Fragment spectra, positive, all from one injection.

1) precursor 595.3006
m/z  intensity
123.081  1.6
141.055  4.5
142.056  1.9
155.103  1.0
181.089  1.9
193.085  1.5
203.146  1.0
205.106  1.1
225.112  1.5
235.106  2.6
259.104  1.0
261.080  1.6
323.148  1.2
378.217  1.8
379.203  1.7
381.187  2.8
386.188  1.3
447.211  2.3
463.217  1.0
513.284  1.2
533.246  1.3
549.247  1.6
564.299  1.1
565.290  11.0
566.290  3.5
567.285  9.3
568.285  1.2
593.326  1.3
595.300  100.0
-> Precursor loses CH2O to 565.290. By mass alone: 123.081 C8H11O+. Eluted at 6.0 min.

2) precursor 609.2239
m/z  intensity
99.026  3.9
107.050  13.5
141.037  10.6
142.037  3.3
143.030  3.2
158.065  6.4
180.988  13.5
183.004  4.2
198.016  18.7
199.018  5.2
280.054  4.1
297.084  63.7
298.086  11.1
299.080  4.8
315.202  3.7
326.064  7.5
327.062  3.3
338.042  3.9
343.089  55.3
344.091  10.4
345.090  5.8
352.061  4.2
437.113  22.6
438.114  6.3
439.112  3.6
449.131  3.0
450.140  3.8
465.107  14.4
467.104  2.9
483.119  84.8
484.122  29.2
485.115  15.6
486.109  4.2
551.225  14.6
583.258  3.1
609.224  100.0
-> [M+H]+ of C28H40N4O5S3; a weak lead is CCCCCCCC(=O)SCCC=CC1CC(=O)NCc2nc(cs2)C2=NC(CS2)C(=O)NC(C(C)C)C(=O)O1 or something close to it. Class: Peptidomimetics. Eluted at 6.0 min.
Ranked candidates for C28H40N4O5S3 [M+H]+: CCCCCCCC(=O)SCCC=CC1CC(=O)NCc2nc(cs2)C2=NC(CS2)C(=O)NC(C(C)C)C(=O)O1 0.31; CCCCCCCC(=O)SCC=CC1CC(=O)NCc2nc(cs2)C2=NC(C)(CS2)C(=O)NC(C(C)C)C(=O)O1 0.05; none of these 0.64

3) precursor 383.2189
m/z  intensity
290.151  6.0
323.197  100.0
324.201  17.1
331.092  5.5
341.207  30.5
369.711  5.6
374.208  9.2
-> Precursor loses C2H2O to 341.207, C2H4O2 to 323.197. Ion C22H32NaO4+, likely [M+Na]+ of C22H32O4; structure open. Eluted at 6.4 min.

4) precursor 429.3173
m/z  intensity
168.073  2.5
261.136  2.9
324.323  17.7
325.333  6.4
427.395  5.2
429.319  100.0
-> The ion is C22H46NaO6+. This ion alone may not settle the call. Eluted at 6.4 min.

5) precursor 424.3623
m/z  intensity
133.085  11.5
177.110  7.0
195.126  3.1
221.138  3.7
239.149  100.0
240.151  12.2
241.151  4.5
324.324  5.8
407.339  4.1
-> Fragments: 407.339 C22H47O6+, 239.149 C10H23O6+. [M+NH4]+ of C22H46O6; probably Laureth-5, CCCCCCCCCCCCOCCOCCOCCOCCOCCO or a near isomer. Eluted at 6.4 min.
Ranked candidates for C22H46O6 [M+NH4]+: Laureth-5, CCCCCCCCCCCCOCCOCCOCCOCCOCCO 0.42; CCCCCCCCCCC(C)OCCOCCOCCOCCOCCO 0.19; none of these 0.39

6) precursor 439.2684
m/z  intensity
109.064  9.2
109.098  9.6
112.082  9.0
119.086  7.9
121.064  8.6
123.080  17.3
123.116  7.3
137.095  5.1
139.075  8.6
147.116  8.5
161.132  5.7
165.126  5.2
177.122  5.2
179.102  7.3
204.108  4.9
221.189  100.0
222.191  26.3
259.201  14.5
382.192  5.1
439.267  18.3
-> By mass alone: 161.132 C12H17+, 119.086 C9H11+. Eluted at 6.6 min.

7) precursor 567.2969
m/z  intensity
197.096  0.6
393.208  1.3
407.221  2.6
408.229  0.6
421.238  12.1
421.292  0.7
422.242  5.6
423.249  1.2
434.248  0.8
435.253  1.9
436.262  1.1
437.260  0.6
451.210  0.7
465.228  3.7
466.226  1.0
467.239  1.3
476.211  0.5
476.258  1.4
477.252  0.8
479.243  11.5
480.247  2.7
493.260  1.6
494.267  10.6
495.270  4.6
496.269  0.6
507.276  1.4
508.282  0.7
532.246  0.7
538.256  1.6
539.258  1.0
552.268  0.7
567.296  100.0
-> Precursor loses C2H4O2 to 507.276, C5H8O4 to 435.253, C6H10O4 to 421.238. Ion C34H39N4O4+, likely [M+H]+ of C34H38N4O4; structure open. Eluted at 6.7 min.

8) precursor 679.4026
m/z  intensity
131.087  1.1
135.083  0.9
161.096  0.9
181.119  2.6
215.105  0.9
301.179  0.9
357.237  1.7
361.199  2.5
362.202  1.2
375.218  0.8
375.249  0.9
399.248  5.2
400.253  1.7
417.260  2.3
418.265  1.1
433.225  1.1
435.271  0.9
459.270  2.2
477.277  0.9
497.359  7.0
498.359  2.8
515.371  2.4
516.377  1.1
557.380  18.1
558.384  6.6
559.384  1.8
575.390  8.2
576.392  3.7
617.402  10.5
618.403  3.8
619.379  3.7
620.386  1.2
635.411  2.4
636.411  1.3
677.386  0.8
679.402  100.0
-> Precursor loses CO2 to 635.411, C2H4O2 to 619.379. Main product ions: 617.402 C34H58NaO8+, 575.390 C32H56NaO7+, 497.359 C30H50NaO4+, 399.248 C23H36NaO4+. Ion C35H60NaO11+, likely [M+Na]+ of C35H60O11; structure open. Eluted at 6.9 min.

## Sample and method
Sample origin: Cyanobacteria
Acquired on: maXis
Dataset: Cyanobacteria Plate 32 33 34
